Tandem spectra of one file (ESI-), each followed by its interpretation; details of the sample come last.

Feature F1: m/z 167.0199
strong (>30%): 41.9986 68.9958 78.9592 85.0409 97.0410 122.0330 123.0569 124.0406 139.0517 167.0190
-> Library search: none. Formula: undetermined. Observed at 223 s. CE 30.

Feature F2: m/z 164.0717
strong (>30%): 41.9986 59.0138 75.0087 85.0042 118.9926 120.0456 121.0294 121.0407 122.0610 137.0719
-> Likely formula C9H11NO2 ([M-H]-, ion C9H10NO2-). Observed at 214 s. CE 30.

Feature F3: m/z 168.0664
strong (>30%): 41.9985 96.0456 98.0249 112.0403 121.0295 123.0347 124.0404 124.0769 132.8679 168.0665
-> Ion formula probably C8H10NO3-. The spectrum may be mixed. Observed at 217 s. CE 30.
Peak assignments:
  m/z 41.9985 CNO- (loss of C7H10O2)
  m/z 96.0456 C5H6NO- (loss of C3H4O2)
  m/z 98.0249 C4H4NO2- (loss of C4H6O)
  m/z 112.0403 C5H6NO2- (loss of C3H4O)
  m/z 121.0295 C7H5O2- (loss of CH5NO)
  m/z 124.0404 C6H6NO2- (loss of C2H4O)
  m/z 124.0769 C7H10NO- (loss of CO2)
  m/z 168.0665 C8H10NO3- precursor

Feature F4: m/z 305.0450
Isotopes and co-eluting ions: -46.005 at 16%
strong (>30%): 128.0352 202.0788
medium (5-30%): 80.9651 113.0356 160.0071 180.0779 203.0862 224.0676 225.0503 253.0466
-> Ion formula probably C10H13N2O7S-. A better scan would help confirm this. Observed at 222 s. CE 30.
Peak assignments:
  m/z 80.9651 HO3S-
  m/z 113.0356 C4H5N2O2- (loss of C6H8O5S)
  m/z 128.0352 C5H6NO3- (loss of C5H7NO4S)
  m/z 160.0071 C5H6NO3S- (loss of C5H7NO4)
  m/z 253.0466 C10H9N2O6- (loss of H4OS)

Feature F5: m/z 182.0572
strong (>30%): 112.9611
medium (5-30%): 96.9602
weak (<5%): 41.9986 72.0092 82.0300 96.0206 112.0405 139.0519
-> Ion formula probably C7H8N3O3-. This ion alone may not settle the call. Much of the strong signal is not assigned to this ion. The spectrum may be mixed. Observed at 218 s. CE 30.

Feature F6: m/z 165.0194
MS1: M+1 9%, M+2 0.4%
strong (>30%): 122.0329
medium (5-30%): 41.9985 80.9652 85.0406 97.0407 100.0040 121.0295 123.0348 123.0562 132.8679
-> Likely formula C8H6O4 ([M-H]-, ion C8H5O4-). Much of the strong signal is not assigned to this ion. Observed at 218 s. CE 30.

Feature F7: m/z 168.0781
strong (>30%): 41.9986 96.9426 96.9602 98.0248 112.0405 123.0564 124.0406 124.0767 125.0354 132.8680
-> Likely formula C7H11N3O2 ([M-H]-, ion C7H10N3O2-). Observed at 220 s. CE 30.
Peak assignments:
  m/z 41.9986 CNO- (loss of C6H10N2O)
  m/z 98.0248 C4H4NO2- (loss of C3H6N2)
  m/z 112.0405 C5H6NO2- (loss of C2H4N2)
  m/z 123.0564 C6H7N2O- (loss of CH3NO)
  m/z 124.0406 C6H6NO2- (loss of CH4N2)
  m/z 125.0354 C5H5N2O2- (loss of C2H5N)

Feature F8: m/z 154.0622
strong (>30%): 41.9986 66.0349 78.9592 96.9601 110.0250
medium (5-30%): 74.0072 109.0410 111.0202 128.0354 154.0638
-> Ion formula C6H8N3O2-; adduct and structure open. The spectrum may be mixed. Observed at 223 s. CE 30.
Peak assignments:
  m/z 41.9986 CNO- (loss of C5H8N2O)
  m/z 66.0349 C4H4N- (loss of C2H4N2O2)
  m/z 109.0410 C5H5N2O- (loss of CH3NO)
  m/z 110.0250 C5H4NO2- (loss of CH4N2)
  m/z 111.0202 C4H3N2O2- (loss of C2H5N)
  m/z 154.0638 C6H8N3O2- precursor

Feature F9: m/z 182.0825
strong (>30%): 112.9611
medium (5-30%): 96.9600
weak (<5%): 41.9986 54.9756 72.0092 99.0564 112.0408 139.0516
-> Ion formula probably C9H12NO3-. This ion alone may not settle the call. Much of the strong signal is not assigned to this ion. The spectrum may be mixed. Observed at 217 s. CE 30.

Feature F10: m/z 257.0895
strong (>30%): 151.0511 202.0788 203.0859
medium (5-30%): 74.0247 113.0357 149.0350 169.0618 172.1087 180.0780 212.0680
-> Likely formula C9H14N4O5 ([M-H]-, ion C9H13N4O5-). The spectrum may be mixed. Observed at 218 s. CE 30.
Peak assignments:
  m/z 74.0247 C2H4NO2- (loss of C7H9N3O3)
  m/z 113.0357 C4H5N2O2- (loss of C5H8N2O3)
  m/z 149.0350 C7H5N2O2- (loss of C2H8N2O3)
  m/z 151.0511 C7H7N2O2- (loss of C2H6N2O3)
  m/z 169.0618 C7H9N2O3- (loss of C2H4N2O2)
  m/z 180.0780 C8H10N3O2- (loss of CH3NO3)
  m/z 212.0680 C8H10N3O4- (loss of CH3NO)

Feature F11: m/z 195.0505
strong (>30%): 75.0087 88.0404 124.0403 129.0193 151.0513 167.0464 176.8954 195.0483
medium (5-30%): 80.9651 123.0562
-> Tentatively Gluconic acid, O=C(O)C(O)C(O)C(O)C(O)CO or a related isomer (C6H12O7, [M-H]-). The spectrum may be mixed. Observed at 219 s. CE 30.

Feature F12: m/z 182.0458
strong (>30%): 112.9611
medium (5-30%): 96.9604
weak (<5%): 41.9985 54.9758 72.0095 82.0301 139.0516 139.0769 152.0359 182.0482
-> Ion formula probably C8H8NO4-. A better scan would help confirm this. Much of the strong signal is not assigned to this ion. Observed at 217 s. CE 30.

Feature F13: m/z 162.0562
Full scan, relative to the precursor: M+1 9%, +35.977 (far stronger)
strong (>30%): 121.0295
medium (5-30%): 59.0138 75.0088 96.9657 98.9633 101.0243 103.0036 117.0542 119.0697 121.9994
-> Ion formula probably C9H8NO2-. Observed at 220 s. CE 30.
Peak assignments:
  m/z 59.0138 C2H3O2- (loss of C7H5N)
  m/z 121.0295 C7H5O2- (loss of C2H3N)

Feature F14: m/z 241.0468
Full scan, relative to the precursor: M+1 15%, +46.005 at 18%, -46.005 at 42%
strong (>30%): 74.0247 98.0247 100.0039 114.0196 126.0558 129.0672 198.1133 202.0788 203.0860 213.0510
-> Ion formula C9H9N2O6-; adduct and structure open. A better scan would help confirm this. Observed at 222 s. CE 30.
Peak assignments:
  m/z 74.0247 C2H4NO2- (loss of C7H5NO4)
  m/z 98.0247 C4H4NO2- (loss of C5H5NO4)
  m/z 100.0039 C3H2NO3- (loss of C6H7NO3)
  m/z 114.0196 C4H4NO3- (loss of C5H5NO3)
  m/z 126.0558 C6H8NO2- (loss of C3HNO4)
  m/z 213.0510 C8H9N2O5- (loss of CO)

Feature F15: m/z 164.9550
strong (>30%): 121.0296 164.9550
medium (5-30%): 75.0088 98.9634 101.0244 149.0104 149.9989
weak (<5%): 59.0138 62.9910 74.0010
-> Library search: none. Formula: undetermined. The spectrum may be mixed. Observed at 219 s. CE 30.

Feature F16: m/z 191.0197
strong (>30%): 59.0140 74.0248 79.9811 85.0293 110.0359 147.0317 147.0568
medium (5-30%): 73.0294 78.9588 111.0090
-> Ion formula C6H7O7-; adduct and structure open. The spectrum may be mixed. Observed at 219 s. CE 30.

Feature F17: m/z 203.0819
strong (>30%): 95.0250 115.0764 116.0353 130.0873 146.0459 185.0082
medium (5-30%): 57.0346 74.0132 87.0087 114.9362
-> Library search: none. Formula: undetermined. By mass alone: 146.0459 C5H8NO4-, 130.0873 C6H12NO2-, 95.0250 C4H3N2O-, 57.0346 C3H5O-. The spectrum may be mixed. Observed at 220 s. CE 30.

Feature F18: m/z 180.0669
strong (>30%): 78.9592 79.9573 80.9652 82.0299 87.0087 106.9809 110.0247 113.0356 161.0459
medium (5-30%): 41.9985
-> Ion formula probably C9H10NO3-. This ion alone may not settle the call. The spectrum may be mixed. Observed at 218 s. CE 30.

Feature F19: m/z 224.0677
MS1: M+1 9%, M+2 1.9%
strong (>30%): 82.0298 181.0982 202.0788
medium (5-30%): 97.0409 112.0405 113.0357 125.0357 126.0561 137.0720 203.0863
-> Likely formula C9H11N3O4 ([M-H]-, ion C9H10N3O4-). Much of the strong signal is not assigned to this ion. Observed at 218 s. CE 30.

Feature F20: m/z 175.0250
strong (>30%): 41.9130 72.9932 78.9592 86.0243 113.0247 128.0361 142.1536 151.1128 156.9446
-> Ion formula probably C6H7O6-. A better scan would help confirm this. Much of the strong signal is not assigned to this ion. The spectrum may be mixed. Observed at 220 s. CE 30.

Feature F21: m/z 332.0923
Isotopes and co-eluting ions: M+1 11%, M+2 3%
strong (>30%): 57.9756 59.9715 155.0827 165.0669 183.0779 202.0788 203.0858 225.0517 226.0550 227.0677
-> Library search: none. Formula: undetermined. By mass alone: 155.0827 C7H11N2O2-. Observed at 218 s. CE 30.

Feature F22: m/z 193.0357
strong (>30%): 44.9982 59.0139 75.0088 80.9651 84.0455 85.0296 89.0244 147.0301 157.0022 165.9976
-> Ion formula C6H9O7-; adduct and structure open. Observed at 224 s. CE 30.

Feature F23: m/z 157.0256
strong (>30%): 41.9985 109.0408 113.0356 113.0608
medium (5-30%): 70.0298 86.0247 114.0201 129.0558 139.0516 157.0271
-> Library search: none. Formula: undetermined. Neutral losses: CO2 to 113.0356. By mass alone: 114.0201 C4H4NO3-, 113.0356 C4H5N2O2-, 109.0408 C5H5N2O-, 86.0247 C3H4NO2-, 70.0298 C3H4NO-. The spectrum may be mixed. Observed at 221 s. CE 30.

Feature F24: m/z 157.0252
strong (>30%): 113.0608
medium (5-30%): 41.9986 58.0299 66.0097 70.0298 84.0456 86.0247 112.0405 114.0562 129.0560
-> Ion formula probably C5H5N2O4-. The spectrum may be mixed. Observed at 216 s. CE 30.

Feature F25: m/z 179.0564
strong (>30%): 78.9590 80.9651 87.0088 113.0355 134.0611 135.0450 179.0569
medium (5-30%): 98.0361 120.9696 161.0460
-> Likely formula C6H12O6 ([M-H]-, ion C6H11O6-). Much of the strong signal is not assigned to this ion. Observed at 215 s. CE 30.

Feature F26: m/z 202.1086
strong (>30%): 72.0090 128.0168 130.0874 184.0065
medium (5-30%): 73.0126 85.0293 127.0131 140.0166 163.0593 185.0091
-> Ion formula C9H16NO4-; adduct and structure open. The spectrum may be mixed. Observed at 219 s. CE 30.

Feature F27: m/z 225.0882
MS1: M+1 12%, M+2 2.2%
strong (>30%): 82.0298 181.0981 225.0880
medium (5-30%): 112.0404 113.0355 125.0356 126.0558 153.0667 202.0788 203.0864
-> [M-H]- of C10H14N2O4; probably PyroGlu-Pro, O=C1CCC(C(=O)N2CCCC2C(=O)O)N1 or a near isomer. Likely class: Carboxylic acids and derivatives. Observed at 218 s. CE 30.
Peak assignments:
  m/z 82.0298 C4H4NO- (loss of C6H9NO3)
  m/z 112.0404 C5H6NO2- (loss of C5H7NO2)
  m/z 113.0355 C4H5N2O2- (loss of C6H8O2)
  m/z 125.0356 C5H5N2O2- (loss of C5H8O2)
  m/z 126.0558 C6H8NO2- (loss of C4H5NO2)
  m/z 153.0667 C7H9N2O2- (loss of C3H4O2)
  m/z 181.0981 C9H13N2O2- (loss of CO2)
  m/z 225.0880 C10H13N2O4- precursor
Structure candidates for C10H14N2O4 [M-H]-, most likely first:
  PyroGlu-Pro, O=C1CCC(C(=O)N2CCCC2C(=O)O)N1 82%
  CC1NC(C(=O)N2CCCC2C(=O)O)=CO1 5%
  something else 13%

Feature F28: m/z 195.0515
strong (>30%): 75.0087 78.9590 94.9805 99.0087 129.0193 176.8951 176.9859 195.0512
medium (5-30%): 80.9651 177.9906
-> Tentatively Gluconic acid, O=C(O)C(O)C(O)C(O)C(O)CO or a related isomer (C6H12O7, [M-H]-). The spectrum may be mixed. Observed at 224 s. CE 30.

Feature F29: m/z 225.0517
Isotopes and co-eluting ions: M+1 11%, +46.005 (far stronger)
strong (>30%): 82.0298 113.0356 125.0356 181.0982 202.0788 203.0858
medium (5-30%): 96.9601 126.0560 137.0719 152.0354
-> Ion formula probably C9H9N2O5-. Observed at 217 s. CE 30.

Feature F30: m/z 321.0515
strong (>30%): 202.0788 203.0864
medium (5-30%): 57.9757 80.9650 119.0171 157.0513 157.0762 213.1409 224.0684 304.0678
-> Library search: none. Formula: undetermined. Observed at 215 s. CE 30.

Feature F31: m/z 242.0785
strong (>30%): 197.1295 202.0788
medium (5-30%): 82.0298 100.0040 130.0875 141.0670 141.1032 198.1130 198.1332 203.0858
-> Ion formula C9H12N3O5-; adduct and structure open. This ion alone may not settle the call. Much of the strong signal is not assigned to this ion. The spectrum may be mixed. Observed at 213 s. CE 30.

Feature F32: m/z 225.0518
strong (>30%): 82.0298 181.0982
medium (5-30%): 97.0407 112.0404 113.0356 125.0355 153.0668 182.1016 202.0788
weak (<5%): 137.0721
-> Ion formula probably C9H9N2O5-. Much of the strong signal is not assigned to this ion. The spectrum may be mixed. Observed at 223 s. CE 30.

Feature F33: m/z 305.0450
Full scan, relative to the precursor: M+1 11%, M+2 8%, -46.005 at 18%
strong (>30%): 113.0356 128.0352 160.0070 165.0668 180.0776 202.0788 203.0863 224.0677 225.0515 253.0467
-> Ion formula probably C10H13N2O7S-. A better scan would help confirm this. Observed at 222 s. CE 30.
Peak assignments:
  m/z 113.0356 C4H5N2O2- (loss of C6H8O5S)
  m/z 128.0352 C5H6NO3- (loss of C5H7NO4S)
  m/z 160.0070 C5H6NO3S- (loss of C5H7NO4)
  m/z 165.0668 C8H9N2O2- (loss of C2H4O5S)
  m/z 225.0515 C9H9N2O5- (loss of CH4O2S)
  m/z 253.0467 C10H9N2O6- (loss of H4OS)

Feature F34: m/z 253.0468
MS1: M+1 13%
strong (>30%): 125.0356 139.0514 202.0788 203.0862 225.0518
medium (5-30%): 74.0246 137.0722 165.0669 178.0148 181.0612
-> Likely formula C10H10N2O6 ([M-H]-, ion C10H9N2O6-). Likely class: Carboxylic acids and derivatives. Observed at 221 s. CE 30.
Peak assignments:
  m/z 74.0246 C2H4NO2- (loss of C8H5NO4)
  m/z 125.0356 C5H5N2O2- (loss of C5H4O4)
  m/z 137.0722 C7H9N2O- (loss of C3O5)
  m/z 139.0514 C6H7N2O2- (loss of C4H2O4)
  m/z 165.0669 C8H9N2O2- (loss of C2O4)
  m/z 181.0612 C8H9N2O3- (loss of C2O3)
  m/z 225.0518 C9H9N2O5- (loss of CO)

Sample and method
Acquired on: Thermo Orbitrap Exploris 120
This injection: run type: pooled QC; chromatography: HILIC; ACQUITY UPLC BEH Amide (150 x 2.1 mm, 1.7 μm); material: Tumor cells
Study: Comparative Untargeted Metabolomics of TIGAR-Knockout and Control HT29 CL.16E Cells
Accession: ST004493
